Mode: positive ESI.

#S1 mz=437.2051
strong (>30%): 136.076 [C8H10NO+] 203.106 [C13H15O2+]
medium (5-30%): 70.067 146.060 [C9H8NO+] 185.093 [C8H13N2O3+] 188.073 [C11H10NO2+] 189.077 204.103 [C12H14NO2+] 207.109 [C6H15N4O4+] 208.114 251.032 [C10H7N2O6+ loss of C10H22N2O]
weak (<5%): 116.038 119.078 137.082 141.070 144.082 173.127 185.162 187.066 190.081 211.150 229.157 261.119 [C9H17N4O5+ loss of C11H12O2] 262.129 [C11H20NO6+ loss of C9H9N3O] 324.181 326.215 366.225 418.216
Assignment: Ion C20H29N4O7+, likely [M+H]+ of C20H28N4O7; structure open. Class: Polypeptides. This scan alone may not settle the call. Retention 1.8 min.
Ranked candidates for C20H28N4O7 [M+H]+: CC(NC(=O)C(N)Cc1ccc(O)cc1)C(=O)N1CCCC1C(=O)NC(CO)C(=O)O (in silico) (0.08) | CC(N)C(=O)NC(Cc1ccc(O)cc1)C(=O)N1CCCC1C(=O)NC(CO)C(=O)O (in silico) (0.05) | something else (0.87)

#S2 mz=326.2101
strong (>30%): 213.124 [C10H17N2O3+ loss of C6H11NO]
medium (5-30%): 70.065 [C4H8N+] 86.098 [C5H12N+] 98.060 [C5H8NO+] 116.072 [C5H10NO2+] 184.159 195.110 211.146 [C11H19N2O2+ loss of C5H9NO2] 214.132 [C13H16N3+ loss of C3H12O4]
weak (<5%): 87.098 95.052 110.068 117.077 151.130 171.078 180.072 183.151 190.033 213.032 214.264 215.137 216.105 222.039 229.153 [C11H21N2O3+ loss of C5H7NO] 240.096 [C10H14N3O4+ loss of C6H14] 244.122 245.109
Assignment: [M+H]+ of C16H27N3O4; a weak lead is Ile-Pro-Pro, CCC(C)C(N)C(=O)N1CCCC1C(=O)N1CCCC1C(=O)O or something close to it. Class: Polypeptides. Retention 1.8 min.
Ranked candidates for C16H27N3O4 [M+H]+: Ile-Pro-Pro, CCC(C)C(N)C(=O)N1CCCC1C(=O)N1CCCC1C(=O)O (0.34) | Leu-Pro-Pro, CC(C)CC(N)C(=O)N1CCCC1C(=O)N1CCCC1C(=O)O (0.30) | something else (0.36)

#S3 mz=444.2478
strong (>30%): 213.090 215.139 [C10H19N2O3+] 230.115 [C9H16N3O4+]
medium (5-30%): 70.065 [C4H8N+] 86.100 140.069 [C7H10NO2+] 146.059 [C9H8NO+] 147.074 173.133 [C13H17+] 184.108 [C8H14N3O2+] 185.095 [C13H13O+] 185.165 [C10H21N2O+] 188.076 [C5H10N5O3+] 194.096 [C14H12N+] 197.136 202.122 [C13H16NO+] 212.097 214.096 227.101 [C10H15N2O4+] 231.115 244.133 [C15H18NO2+] 245.126 [C9H17N4O4+ loss of C10H17NO3] 293.739 330.187 [C16H28NO6+ loss of C3H6N4O]
weak (<5%): 130.045 209.095 [C15H13O+] 232.119 234.109 [C8H16N3O5+]
Assignment: Ion C19H34N5O7+, likely [M+H]+ of C19H33N5O7; structure open. This scan alone may not settle the call. Retention 1.8 min.
Ranked candidates for C19H33N5O7 [M+H]+: CC(C)C(NC(=O)C1CCCN1C(=O)C(NC(=O)C(N)CCC(N)=O)C(C)O)C(=O)O (in silico) (0.11) | something else (0.89)

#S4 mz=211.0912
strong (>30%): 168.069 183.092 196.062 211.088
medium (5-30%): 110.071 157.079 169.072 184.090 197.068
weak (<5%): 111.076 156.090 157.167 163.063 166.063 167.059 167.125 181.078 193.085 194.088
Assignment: Best ion formula, uncertain: C10H15N2OS+. Another ion of the same compound would help confirm this. Some main peaks are unassigned, so the spectrum may be mixed. Retention 1.8 min.

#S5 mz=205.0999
strong (>30%): 91.056 [C7H7+ loss of C4H6N2O2] 117.059 118.067 143.074 144.079 [C10H10N+ loss of CH3NO2] 146.062 [C9H8NO+ loss of C2H5NO]
medium (5-30%): 102.048 115.054 [C9H7+ loss of C2H6N2O2] 119.071 127.067 128.052 130.064 [C9H8N+ indolylmethyl (quinolinium)] 131.057 132.083 133.086 137.079 142.066 [C10H8N+ loss of CH5NO2] 147.064 161.075 170.058 171.061 188.071 [C11H10NO2+ loss of NH3]
weak (<5%): 86.095 116.058 129.065 158.080 159.091 [C10H11N2+ tryptophan immonium] 160.090
Assignment: Likely Tryptophan, NC(Cc1c[nH]c2ccccc12)C(=O)O (C11H12N2O2, [M+H]+). Class: Indoles and derivatives. Retention 1.8 min.
Ranked candidates for C11H12N2O2 [M+H]+: Tryptophan, NC(Cc1c[nH]c2ccccc12)C(=O)O (0.70) | something else (0.30)

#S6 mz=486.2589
strong (>30%): 245.114
medium (5-30%): 70.066 [C4H8N+] 86.098 [C5H12N+] 101.072 [C4H9N2O+] 106.047 129.069 [C10H9+] 131.117 [C6H15N2O+] 148.060 169.133 [C9H17N2O+] 180.132 181.096 [C9H13N2O2+] 197.127 [C10H17N2O2+] 208.098 [C11H14NO3+] 209.091 [C10H13N2O3+] 213.087 [C9H13N2O4+] 214.151 225.122 227.100 242.150 [C11H20N3O3+] 244.137 246.119 247.119 299.171 309.176 [C11H25N4O6+ loss of C10H11NO2] 310.107 341.177 355.167 [C20H23N2O4+ loss of CH13N3O4] 376.212
Assignment: Ion C21H36N5O8+, likely [M+H]+ of C21H35N5O8; structure open. This scan alone may not settle the call. Retention 1.8 min.
Ranked candidates for C21H35N5O8 [M+H]+: CC(C)CC(N)C(=O)NC(CCC(N)=O)C(=O)N1CCCC1C(=O)NC(CCC(=O)O)C(=O)O (in silico) (0.09) | CCC(C)C(N)C(=O)NC(CCC(N)=O)C(=O)N1CCCC1C(=O)NC(CCC(=O)O)C(=O)O (in silico) (0.06) | something else (0.85)

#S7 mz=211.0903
strong (>30%): 168.068 183.092 [C12H11N2+ loss of CO] 196.065 211.087 [C13H11N2O+ precursor]
medium (5-30%): 169.072 182.087 197.068
weak (<5%): 69.072 93.043 [C5H5N2+ loss of C8H6O] 94.035 110.076 117.056 138.125 141.055 153.048 154.074 156.075 162.104 163.112 164.082 170.054 181.070 184.090 193.072 201.067
Assignment: Likely Pyocyanin, C[n+]1c2ccccc2nc2c([O-])cccc21 (C13H10N2O, [M+H]+). Class: Diazanaphthalenes. Retention 1.8 min.
Ranked candidates for C13H10N2O [M+H]+: Pyocyanin, C[n+]1c2ccccc2nc2c([O-])cccc21 (0.89) | something else (0.11)

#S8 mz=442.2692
strong (>30%): 213.089 230.115 [C9H16N3O4+]
medium (5-30%): 70.064 [C4H8N+] 86.096 [C5H12N+] 185.167 231.117 244.131 [C10H18N3O4+ loss of C10H18N2O2]
weak (<5%): 71.073 72.082 115.086 116.069 130.050 133.061 147.077 [C5H11N2O3+] 148.081 169.134 173.128 [C8H17N2O2+] 186.170 197.128 212.107 214.090 227.108 232.116 245.127 329.177
Assignment: Ion C20H36N5O6+, likely [M+H]+ of C20H35N5O6; structure open. Retention 1.9 min.
Ranked candidates for C20H35N5O6 [M+H]+: CCC(C)C(N)C(=O)NC(C(=O)N1CCCC1C(=O)NC(CC(N)=O)C(=O)O)C(C)C (in silico) (0.06) | CC(C)CC(N)C(=O)NC(C(=O)N1CCCC1C(=O)NC(CC(N)=O)C(=O)O)C(C)C (in silico) (0.04) | something else (0.90)

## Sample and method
Sample origin: Pseudomonas aeruginosa
Acquired on: microTOF LC
Extract: ethyl acetate/methanol
Genotype: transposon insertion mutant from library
Strain: PA14
Data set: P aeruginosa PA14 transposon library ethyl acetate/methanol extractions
Keywords: proteomics
